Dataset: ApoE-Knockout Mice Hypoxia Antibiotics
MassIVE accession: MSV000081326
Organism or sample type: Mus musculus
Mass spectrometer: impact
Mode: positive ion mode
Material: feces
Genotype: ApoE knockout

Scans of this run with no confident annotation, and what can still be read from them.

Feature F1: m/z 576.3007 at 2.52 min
84.0442:10 [C4H6NO+] 96.0447:8 [C5H6NO+] 97.0284:7 [C5H5O2+]
98.0594:9 [C5H8NO+] 126.0543:48 [C6H8NO2+] 127.0380:7 [C6H7O3+]
138.0546:63 [C7H8NO2+] 139.0587:9 144.0654:100 [C6H10NO3+]
145.0675:6 150.0558:7 [C8H8NO2+] 160.0408:8
168.0659:28 [C8H10NO3+] 184.0737:10 [C9H12O4+•] 186.0754:50 [C8H12NO4+]
187.0792:9 204.0865:24 [C8H14NO5+] 334.0972:7 [C9H20NO12+]
Ion formula probably C27H46NO12+. Estimated probability 0.75.

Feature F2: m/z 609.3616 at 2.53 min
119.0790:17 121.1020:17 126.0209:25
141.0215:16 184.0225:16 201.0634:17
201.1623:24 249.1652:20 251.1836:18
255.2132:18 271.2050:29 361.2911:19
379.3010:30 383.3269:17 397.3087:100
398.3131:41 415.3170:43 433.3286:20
The ion is C33H53O10+. A better scan would help confirm this.

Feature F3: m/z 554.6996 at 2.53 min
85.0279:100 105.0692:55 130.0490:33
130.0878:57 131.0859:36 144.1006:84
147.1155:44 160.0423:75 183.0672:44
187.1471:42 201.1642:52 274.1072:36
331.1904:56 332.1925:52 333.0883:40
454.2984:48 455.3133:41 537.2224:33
Small ions: 131.0859 C10H11+, 130.0490 C5H8NO3+, 105.0692 C8H9+, 85.0279 C4H5O2+. No confident formula. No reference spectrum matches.

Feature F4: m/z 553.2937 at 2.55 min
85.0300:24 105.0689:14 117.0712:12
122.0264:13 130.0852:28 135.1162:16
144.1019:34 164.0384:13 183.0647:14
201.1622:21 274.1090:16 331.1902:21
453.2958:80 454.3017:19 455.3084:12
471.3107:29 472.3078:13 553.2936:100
Small ions: 144.1019 C7H14NO2+, 135.1162 C10H15+, 105.0689 C8H9+. No confident formula. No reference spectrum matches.

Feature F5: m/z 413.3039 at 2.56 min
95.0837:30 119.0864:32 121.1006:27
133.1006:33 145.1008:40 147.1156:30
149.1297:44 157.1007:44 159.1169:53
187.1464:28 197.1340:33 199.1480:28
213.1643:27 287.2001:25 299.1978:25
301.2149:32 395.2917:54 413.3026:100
Ion formula probably C27H41O3+.

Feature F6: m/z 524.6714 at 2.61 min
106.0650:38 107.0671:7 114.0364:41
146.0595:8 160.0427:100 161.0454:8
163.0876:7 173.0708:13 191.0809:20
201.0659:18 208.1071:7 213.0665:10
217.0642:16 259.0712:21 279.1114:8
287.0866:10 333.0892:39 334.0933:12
Small ions: 106.0650 C7H8N+. No confident formula. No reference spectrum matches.

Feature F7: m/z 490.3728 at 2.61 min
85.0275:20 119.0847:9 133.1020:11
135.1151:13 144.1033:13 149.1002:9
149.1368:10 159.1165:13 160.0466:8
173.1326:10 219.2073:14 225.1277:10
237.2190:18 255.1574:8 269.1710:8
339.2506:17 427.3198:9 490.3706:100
Ion formula probably C26H52NO7+. A better scan would help confirm this.

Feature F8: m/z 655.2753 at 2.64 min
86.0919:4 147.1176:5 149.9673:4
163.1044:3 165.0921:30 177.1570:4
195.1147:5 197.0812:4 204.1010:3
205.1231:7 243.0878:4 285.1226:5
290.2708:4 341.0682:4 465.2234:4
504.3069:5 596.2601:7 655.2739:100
Ion formula probably C36H39N4O8+. A better scan would help confirm this.

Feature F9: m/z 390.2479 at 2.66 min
81.0698:16 [C6H9+] 95.0479:11 95.0857:30 [C7H11+]
97.1011:27 [C7H13+] 107.0814:21 109.1012:73 [C8H13+]
123.1167:57 [C9H15+] 125.0955:12 [C8H13O+] 133.1036:12
136.1203:11 137.1326:15 [C10H17+] 141.0183:100 [C6H5O4+]
145.1002:14 [C11H13+] 149.1350:12 160.0482:12
179.1768:14 187.1108:11 [C13H15O+] 323.1501:11
Likely formula C19H32O7 ([M+NH4]+, ion C19H36NO7+). Estimated probability 0.85.

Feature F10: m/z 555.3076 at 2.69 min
85.0285:18 [C4H5O2+] 119.0851:17 [C9H11+] 122.0268:9 [C3H8NO2S+]
130.0863:22 [C6H12NO2+] 133.0685:6 [C6H13OS+] 144.1023:25 [C7H14NO2+]
164.0366:9 183.0646:11 [C9H11O4+] 189.1623:14
203.1782:10 [C15H23+] 231.1743:11 [C16H23O+] 274.1095:15 [C12H20NO4S+]
333.2050:30 [C20H29O4+] 334.2083:7 378.2606:10
394.2906:7 426.2651:9 [C23H40NO4S+] 555.3077:100 [precursor]
Ion formula probably C28H47N2O7S+. A better scan would help confirm this. Estimated probability 0.73.

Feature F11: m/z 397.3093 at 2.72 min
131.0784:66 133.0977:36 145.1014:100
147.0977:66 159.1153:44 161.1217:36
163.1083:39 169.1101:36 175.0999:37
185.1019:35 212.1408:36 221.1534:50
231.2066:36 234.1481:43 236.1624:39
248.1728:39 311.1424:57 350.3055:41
Ion formula probably C27H41O2+.

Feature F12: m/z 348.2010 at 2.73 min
96.0208:7 103.0528:6 109.0756:6
113.0594:100 [C6H9O2+] 114.0350:8 114.0622:13
115.0664:8 146.0603:14 149.1344:9
180.0821:6 188.0328:6 202.0656:6
208.0251:6 213.1719:10 228.0726:21
229.0708:8 286.2010:11 [C15H28NO4+ loss of CH2O3] 329.1917:12
Ion formula probably C16H30NO7+. Estimated probability 0.63.
Ranked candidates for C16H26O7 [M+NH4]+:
  Tetraethylene glycol dimethacrylate, C=C(C)C(=O)OCCOCCOCCOCCOC(=O)C(=C)C, p=0.43
  other, p=0.57

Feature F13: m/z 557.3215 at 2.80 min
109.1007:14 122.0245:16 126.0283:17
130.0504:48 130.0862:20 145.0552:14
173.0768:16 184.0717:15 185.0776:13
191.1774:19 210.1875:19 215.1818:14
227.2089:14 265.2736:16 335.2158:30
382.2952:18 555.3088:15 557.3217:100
Small ions: 130.0862 C6H12NO2+, 130.0504 C5H8NO3+, 109.1007 C8H13+. No confident formula. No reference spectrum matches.

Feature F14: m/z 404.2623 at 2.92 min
81.0699:8 [C6H9+] 95.0123:22 [C5H3O2+] 95.0856:26 [C7H11+]
97.1022:10 107.0853:6 [C8H11+] 109.1014:25 [C8H13+]
111.1164:5 [C8H15+] 113.0232:9 [C5H5O3+] 123.1166:20 [C9H15+]
131.0328:7 [C5H7O4+] 137.1323:23 [C10H17+] 141.0187:100 [C6H5O4+]
142.0205:9 159.0287:5 [C6H7O5+] 193.1951:15 [C14H25+]
211.2063:8 [C14H27O+] 279.2316:28 [C18H31O2+] 280.2315:7
Likely formula C20H34O7 ([M+NH4]+, ion C20H38NO7+). A better scan would help confirm this. Estimated probability 0.70.
Ranked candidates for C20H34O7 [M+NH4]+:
  CCCCCCCCCCCCCC(=O)OCC(O)C1OC(=O)C(O)=C1O, p=0.09
  CCCCCCCCCCCCCC(=O)OCC(O)C1OC(=O)C(O)C1=O, p=0.04
  CCCCCCCCCCCCOC1=C(O)C(C(O)COC(C)=O)OC1=O, p=0.04
  other, p=0.83

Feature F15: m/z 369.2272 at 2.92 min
81.0692:17 [C6H9+] 85.0280:38 [C4H5O2+] 93.0678:19
95.0860:64 [C7H11+] 99.0091:18 107.0854:26 [C8H11+]
109.1013:52 [C8H13+] 121.1031:26 123.1161:100 [C9H15+]
137.1315:63 [C10H17+] 143.0880:28 149.1320:22 [C11H17+]
151.1481:17 [C11H19+] 161.1286:23 185.1303:17
191.1770:20 193.1929:23 309.2000:18
Ion formula probably C20H33O6+. A better scan would help confirm this. Estimated probability 0.85.

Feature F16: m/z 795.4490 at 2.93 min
163.0001:6 [C6H4NaO4+] 165.0901:4 [C10H13O2+] 181.0093:9
186.0160:4 191.1792:4 199.0199:70
200.0237:9 201.0266:5 217.0291:6
233.1362:4 233.1864:47 [C14H26NaO+] 234.1905:7
279.2328:4 [C18H31O2+] 301.1069:4 [C17H17O5+] 408.2136:9
409.2182:100 [C20H34NaO7+] 410.2207:17 411.2248:10
Ion formula probably C40H68NaO14+. Estimated probability 0.84.

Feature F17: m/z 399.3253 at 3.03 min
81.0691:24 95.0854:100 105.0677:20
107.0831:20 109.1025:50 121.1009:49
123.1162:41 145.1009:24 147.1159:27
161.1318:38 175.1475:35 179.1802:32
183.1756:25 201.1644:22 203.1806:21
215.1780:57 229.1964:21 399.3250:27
Ion formula probably C27H43O2+.

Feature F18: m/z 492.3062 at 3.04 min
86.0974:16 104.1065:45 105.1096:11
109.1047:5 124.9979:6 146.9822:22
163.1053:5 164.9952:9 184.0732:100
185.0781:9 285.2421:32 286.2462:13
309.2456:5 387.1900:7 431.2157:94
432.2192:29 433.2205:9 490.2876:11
Tentatively the lipid LPC 16:2 (C24H46NO7P, [M+H]+).

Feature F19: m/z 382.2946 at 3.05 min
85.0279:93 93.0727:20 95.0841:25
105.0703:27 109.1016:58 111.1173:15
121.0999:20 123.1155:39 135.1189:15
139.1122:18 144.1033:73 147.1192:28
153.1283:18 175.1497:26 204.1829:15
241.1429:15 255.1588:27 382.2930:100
Ion formula probably C22H40NO4+. A better scan would help confirm this.

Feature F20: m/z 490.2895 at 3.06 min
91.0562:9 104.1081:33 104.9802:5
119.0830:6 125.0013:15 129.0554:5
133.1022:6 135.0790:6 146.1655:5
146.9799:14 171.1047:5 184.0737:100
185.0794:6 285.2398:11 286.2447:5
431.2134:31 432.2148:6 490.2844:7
The ion is C22H46NNaO7P+.

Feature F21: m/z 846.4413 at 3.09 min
107.0851:6 [C8H11+] 111.0429:6 119.0851:100 [C9H11+]
120.0896:13 129.0548:14 [C6H9O3+] 133.0653:3
135.0800:46 [C9H11O+] 136.0832:7 147.0638:7
148.0704:4 281.1387:18 [C15H21O5+] 282.1383:6
403.0642:3 415.2115:45 [C24H31O6+] 416.2135:15
437.1931:53 [C26H29O6+] 438.1903:4 [C25H28NO6+] 798.9178:3
Ion formula probably C48H64NO12+. This ion alone may not settle the call. Estimated probability 0.71.

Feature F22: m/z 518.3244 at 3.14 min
86.0965:5 [C5H12N+] 95.0888:3 104.1070:20 [C5H14NO+]
121.1035:4 124.9992:13 [C2H6O4P+] 146.9824:7
184.0732:100 [C5H15NO4P+] 185.0755:5 186.0755:4
202.0178:3 252.2686:7 [C17H34N+] 258.1048:3
264.2677:20 [C18H34N+] 311.2568:5 [C19H35O3+] 457.2321:4
458.2407:4 500.3138:4 [C26H47NO6P+ loss of H2O] 518.3193:8 [precursor]
Tentatively the lipid LPC 18:3 (C26H48NO7P, [M+H]+). Estimated probability 0.69.

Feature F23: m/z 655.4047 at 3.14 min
85.0255:4 109.1040:5 121.0982:5
123.0859:5 123.1180:5 133.1009:4
137.0954:13 [C9H13O+] 147.0818:5 165.0907:100 [C10H13O2+]
166.0947:15 170.1266:4 205.1714:5
243.0921:5 317.1900:5 [C23H25O+] 341.2228:4
377.1386:5 481.3129:5 [C27H45O7+] 481.3316:5
Ion formula probably C35H59O11+. Estimated probability 0.80.

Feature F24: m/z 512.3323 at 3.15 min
104.1068:40 [C5H14NO+] 105.1096:8 106.0685:10
108.0444:12 [C6H6NO+] 123.1212:8 124.9994:25 [C2H6O4P+]
126.0210:13 149.1348:13 171.1176:8
181.0236:10 184.0324:11 184.0733:100 [C5H15NO4P+]
185.0771:11 258.1044:9 311.2288:8
311.2609:18 [C22H33N+•] 457.2303:21 512.3284:9 [precursor]
Ion formula probably C24H51NO8P+. Estimated probability 0.53.

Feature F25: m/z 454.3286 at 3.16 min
86.0957:9 [C5H12N+] 97.1015:9 [C7H13+] 104.1068:86 [C5H14NO+]
105.1118:12 124.9987:37 [C2H6O4P+] 135.1189:10
155.0093:9 [C3H8O5P+] 163.1469:8 181.0276:10
184.0735:100 [C5H15NO4P+] 185.0797:7 237.2182:8
280.2597:11 282.2758:28 311.2577:47 [C19H35O3+]
312.2596:16 313.2620:8 454.3231:7
Tentatively the lipid LPE O-17:0 (C22H48NO6P, [M+H]+). Estimated probability 0.52.
